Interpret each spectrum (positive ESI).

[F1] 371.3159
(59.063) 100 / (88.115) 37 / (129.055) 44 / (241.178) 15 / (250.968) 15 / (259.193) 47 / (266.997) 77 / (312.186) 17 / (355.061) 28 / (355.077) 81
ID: Ion formula probably C22H43O4+. This spectrum alone may not be enough to confirm it. Retention 6.0 min.

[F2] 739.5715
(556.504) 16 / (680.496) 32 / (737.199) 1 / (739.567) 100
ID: Likely formula C40H81N2O6P ([M+Na]+, ion C40H81N2NaO6P+). Likely class: Sphingolipids. (p = 0.89). Retention 6.1 min.
Peaks:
- 739.567 C40H81N2NaO6P+ (precursor)
- 680.496 C37H72NNaO6P+ loss of C3H9N

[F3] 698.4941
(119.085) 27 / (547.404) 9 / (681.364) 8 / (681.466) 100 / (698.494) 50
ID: Ion formula probably C42H68NO7+. (p = 0.58). Retention 6.1 min.
Peaks:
- 698.494 C42H68NO7+ (precursor)
- 681.466 C42H65O7+ loss of NH3
- 119.085 C9H11+
Ranked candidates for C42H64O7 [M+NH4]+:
- CCCCCCCCCCCCCCCCCC(=O)OCC(O)C1OC(c2ccc(C)c(C)c2)OC2COC(c3ccc(C)c(C)c3)OC21 (0.14)
- none of these (0.86)

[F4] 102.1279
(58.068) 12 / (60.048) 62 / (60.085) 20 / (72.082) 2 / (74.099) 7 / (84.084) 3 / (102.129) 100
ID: Ion formula probably C6H16N+. Retention 6.2 min.

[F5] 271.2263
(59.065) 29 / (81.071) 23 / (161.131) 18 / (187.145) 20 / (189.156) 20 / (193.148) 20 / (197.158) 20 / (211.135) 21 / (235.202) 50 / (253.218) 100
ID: Ion formula probably C16H31O3+. Retention 6.2 min.

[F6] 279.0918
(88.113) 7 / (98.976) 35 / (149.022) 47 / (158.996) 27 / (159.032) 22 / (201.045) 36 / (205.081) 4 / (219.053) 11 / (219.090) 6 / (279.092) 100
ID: Reads as metal adduct ion. (p = 0.56). Retention 6.3 min.

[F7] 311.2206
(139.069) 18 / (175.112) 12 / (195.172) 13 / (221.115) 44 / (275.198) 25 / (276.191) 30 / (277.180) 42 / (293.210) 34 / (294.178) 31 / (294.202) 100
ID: Ion formula probably C18H31O4+. Retention 6.3 min.

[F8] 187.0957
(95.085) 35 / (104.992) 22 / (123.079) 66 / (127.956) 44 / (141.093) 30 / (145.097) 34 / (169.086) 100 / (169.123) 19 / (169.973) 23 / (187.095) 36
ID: Likely formula C9H14O4 ([M+H]+, ion C9H15O4+). Retention 6.4 min.

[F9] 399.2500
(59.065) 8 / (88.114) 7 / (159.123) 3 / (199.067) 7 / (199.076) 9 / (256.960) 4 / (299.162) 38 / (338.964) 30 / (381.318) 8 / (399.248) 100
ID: Tri(butoxyethyl)phosphate, CCCCOCCOP(=O)(OCCOCCCC)OCCOCCCC or a close isomer (C18H39O7P, [M+H]+). Retention 6.5 min.

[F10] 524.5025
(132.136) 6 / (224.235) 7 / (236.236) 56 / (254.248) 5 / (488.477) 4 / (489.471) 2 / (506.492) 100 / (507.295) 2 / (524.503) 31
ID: Probably Cer 33:1;O2, C33H65NO3, as [M+H]+. (p = 0.80). Retention 6.5 min.
Peaks:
- 524.503 C33H66NO3+ (precursor)
- 506.492 C33H64NO2+ loss of H2O
- 254.248 C16H32NO+
- 236.236 C16H30N+
- 224.235 C15H30N+

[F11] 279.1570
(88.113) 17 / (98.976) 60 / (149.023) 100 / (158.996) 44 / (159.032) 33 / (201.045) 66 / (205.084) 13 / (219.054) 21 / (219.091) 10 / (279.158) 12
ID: Probably not a sample metabolite as such: calcium adduct ion, CaC10H27N2O4+. (p = 0.73). Retention 6.6 min.

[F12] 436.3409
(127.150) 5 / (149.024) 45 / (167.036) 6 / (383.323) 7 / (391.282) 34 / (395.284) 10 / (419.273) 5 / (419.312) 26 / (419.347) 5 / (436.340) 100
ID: Ion formula probably C26H46NO4+. Likely class: Benzene and substituted derivatives. (p = 0.87). Retention 6.6 min.
Peaks:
- 436.340 C26H46NO4+ (precursor)
- 419.312 C26H43O4+ loss of NH3
- 391.282 C24H39O4+ loss of C2H7N
- 149.024 C8H5O3+
Ranked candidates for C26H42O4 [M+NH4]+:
- Diisononyl phthalate, CC(C)CCCCCCOC(=O)c1ccccc1C(=O)OCCCCCCC(C)C (0.25)
- Dinonyl phthalate, CCCCCCCCCOC(=O)c1ccccc1C(=O)OCCCCCCCCC (0.07)
- Octyl decyl phthalate, CCCCCCCCCCOC(=O)c1ccccc1C(=O)OCCCCCCCC (0.05)
- 2-(2-methylheptadecan-7-yloxycarbonyl)benzoic acid, CCCCCCCCCCC(CCCCC(C)C)OC(=O)c1ccccc1C(=O)O (0.04)
- 2-(11-methylheptadecoxycarbonyl)benzoic acid, CCCCCCC(C)CCCCCCCCCCOC(=O)c1ccccc1C(=O)O (0.04)
- none of these (0.55)

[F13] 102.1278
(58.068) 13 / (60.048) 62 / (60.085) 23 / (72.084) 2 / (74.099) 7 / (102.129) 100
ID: Ion formula probably C6H16N+. Retention 6.6 min.

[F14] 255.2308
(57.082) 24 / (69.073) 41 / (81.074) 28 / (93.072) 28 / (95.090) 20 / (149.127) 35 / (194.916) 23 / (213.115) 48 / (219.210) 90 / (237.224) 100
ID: Ion formula C16H31O2+; adduct and structure open. Retention 6.6 min.

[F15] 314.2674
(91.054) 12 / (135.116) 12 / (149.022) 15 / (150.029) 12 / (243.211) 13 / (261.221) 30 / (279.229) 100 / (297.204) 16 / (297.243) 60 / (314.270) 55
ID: Likely formula C18H32O3 ([M+NH4]+, ion C18H36NO3+). (p = 0.82). Retention 6.6 min.
Peaks:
- 314.270 C18H36NO3+ (precursor)
- 297.243 C18H33O3+ loss of NH3
- 279.229 C18H31O2+ loss of H2O + NH3
- 261.221 C18H29O+ loss of 2 H2O + NH3
- 243.211 C18H27+ loss of H9NO3
- 135.116 C10H15+
- 91.054 C7H7+

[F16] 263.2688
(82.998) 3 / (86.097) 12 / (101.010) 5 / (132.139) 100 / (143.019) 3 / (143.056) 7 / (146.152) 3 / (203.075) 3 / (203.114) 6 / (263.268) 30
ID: Ion formula probably C14H35N2O2+. Another ion of the same compound would help confirm this. (p = 0.59). Retention 6.8 min.
Peaks:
- 263.268 C14H35N2O2+ (precursor)
- 132.139 C7H18NO+
- 86.097 C5H12N+

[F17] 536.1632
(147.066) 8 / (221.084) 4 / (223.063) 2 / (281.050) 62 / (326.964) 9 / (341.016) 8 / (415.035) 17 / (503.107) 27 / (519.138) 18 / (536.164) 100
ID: Reads as siloxane background ion. (p = 0.95). Retention 6.9 min.

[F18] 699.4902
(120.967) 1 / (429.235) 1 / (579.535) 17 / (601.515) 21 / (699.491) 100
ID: Likely formula C37H73O8P ([M+Na]+, ion C37H73NaO8P+). Likely class: Glycerophospholipids. (p = 0.80). Retention 6.9 min.
Peaks:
- 699.491 C37H73NaO8P+ (precursor)
- 601.515 C37H70NaO4+ loss of H3PO4
- 579.535 C35H72NaO4+

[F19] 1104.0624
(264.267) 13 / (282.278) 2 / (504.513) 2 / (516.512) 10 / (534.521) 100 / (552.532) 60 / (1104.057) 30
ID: Ion formula probably C70H139N2O6+. Some main peaks are unassigned, so the spectrum may be mixed. Retention 7.1 min.

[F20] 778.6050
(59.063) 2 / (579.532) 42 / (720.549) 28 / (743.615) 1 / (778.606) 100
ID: Ion formula probably C44H86NNaO6P+. Another ion of the same compound would help confirm this. Retention 7.2 min.

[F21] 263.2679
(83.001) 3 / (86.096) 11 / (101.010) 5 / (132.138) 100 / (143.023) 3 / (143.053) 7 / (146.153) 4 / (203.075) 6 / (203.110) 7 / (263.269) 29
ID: Ion formula probably C14H35N2O2+. Another ion of the same compound would help confirm this. (p = 0.63). Retention 7.4 min.
Peaks:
- 263.269 C14H35N2O2+ (precursor)
- 146.153 C8H20NO+
- 132.138 C7H18NO+
- 86.096 C5H12N+

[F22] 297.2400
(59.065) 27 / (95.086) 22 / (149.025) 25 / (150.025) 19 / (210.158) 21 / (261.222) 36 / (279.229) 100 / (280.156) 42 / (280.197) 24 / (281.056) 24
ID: Neutral losses: H2O to 279.229. Small ions: 95.086 C7H11+. Retention 7.5 min.

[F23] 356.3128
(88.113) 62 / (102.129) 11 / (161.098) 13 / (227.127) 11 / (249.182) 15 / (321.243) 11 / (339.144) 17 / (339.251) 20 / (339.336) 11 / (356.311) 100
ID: Small ions: 88.113 C5H14N+. Retention 7.5 min.

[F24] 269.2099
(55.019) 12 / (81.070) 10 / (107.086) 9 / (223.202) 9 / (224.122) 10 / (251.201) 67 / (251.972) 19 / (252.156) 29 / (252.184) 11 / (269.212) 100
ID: Ion formula probably C16H29O3+. (p = 0.84). Retention 7.5 min.
Peaks:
- 269.212 C16H29O3+ (precursor)
- 251.201 C16H27O2+ loss of H2O
- 107.086 C8H11+
- 81.070 C6H9+
- 55.019 C3H3O+

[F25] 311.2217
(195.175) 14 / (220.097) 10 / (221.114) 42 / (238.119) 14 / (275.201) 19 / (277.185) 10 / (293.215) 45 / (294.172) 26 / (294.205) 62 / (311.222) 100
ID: Ion formula probably C18H31O4+. Retention 7.5 min.

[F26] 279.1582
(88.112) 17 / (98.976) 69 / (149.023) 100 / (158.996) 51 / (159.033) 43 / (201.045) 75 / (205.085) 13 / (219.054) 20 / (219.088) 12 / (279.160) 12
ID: Probably not a sample metabolite as such: calcium adduct ion, CaC10H27N2O4+. (p = 0.73). Retention 7.5 min.

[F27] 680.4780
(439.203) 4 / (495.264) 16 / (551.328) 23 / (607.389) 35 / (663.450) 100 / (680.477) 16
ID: [M+NH4]+ of C42H63O4P; best candidate, uncertain: Tris(2,4-di-tert-butylphenyl)phosphate, CC(C)(C)c1ccc(OP(=O)(Oc2ccc(C(C)(C)C)cc2C(C)(C)C)Oc2ccc(C(C)(C)C)cc2C(C)(C)C)c(C(C)(C)C)c1. Likely class: Organic phosphoric acids and derivatives. (p = 0.54). Retention 7.5 min.
Peaks:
- 680.477 C42H67NO4P+ (precursor)
- 663.450 C42H64O4P+ loss of NH3
- 607.389 C38H56O4P+ loss of C4H11N
- 551.328 C34H48O4P+
- 495.264 C30H40O4P+
Ranked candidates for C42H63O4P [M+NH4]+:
- Tris(2,4-di-tert-butylphenyl)phosphate, CC(C)(C)c1ccc(OP(=O)(Oc2ccc(C(C)(C)C)cc2C(C)(C)C)Oc2ccc(C(C)(C)C)cc2C(C)(C)C)c(C(C)(C)C)c1 (0.54)
- tris(3,5-ditert-butylphenyl) phosphate, CC(C)(C)c1cc(OP(=O)(Oc2cc(C(C)(C)C)cc(C(C)(C)C)c2)Oc2cc(C(C)(C)C)cc(C(C)(C)C)c2)cc(C(C)(C)C)c1 (0.04)
- none of these (0.42)

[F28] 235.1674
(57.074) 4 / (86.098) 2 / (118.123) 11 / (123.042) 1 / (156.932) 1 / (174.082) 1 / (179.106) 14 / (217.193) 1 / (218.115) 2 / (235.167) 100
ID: Neutral losses: C4H8 to 179.106. Small ions: 118.123 C6H16NO+. Retention 7.6 min.

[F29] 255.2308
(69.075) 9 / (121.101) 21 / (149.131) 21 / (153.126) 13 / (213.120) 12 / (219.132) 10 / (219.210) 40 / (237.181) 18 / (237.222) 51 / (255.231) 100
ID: Ion formula C16H31O2+; adduct and structure open. Retention 7.6 min.

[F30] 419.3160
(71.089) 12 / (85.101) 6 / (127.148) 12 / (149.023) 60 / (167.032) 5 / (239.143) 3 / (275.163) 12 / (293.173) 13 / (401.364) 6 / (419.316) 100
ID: Ion formula probably C26H43O4+. Another ion of the same compound would help confirm this. (p = 0.67). Retention 7.6 min.
Peaks:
- 419.316 C26H43O4+ (precursor)
- 293.173 C17H25O4+
- 275.163 C17H23O3+
- 149.023 C8H5O3+
- 127.148 C9H19+
- 85.101 C6H13+

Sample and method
Sample metadata: run type: standard; material: standard lipid mix
Project: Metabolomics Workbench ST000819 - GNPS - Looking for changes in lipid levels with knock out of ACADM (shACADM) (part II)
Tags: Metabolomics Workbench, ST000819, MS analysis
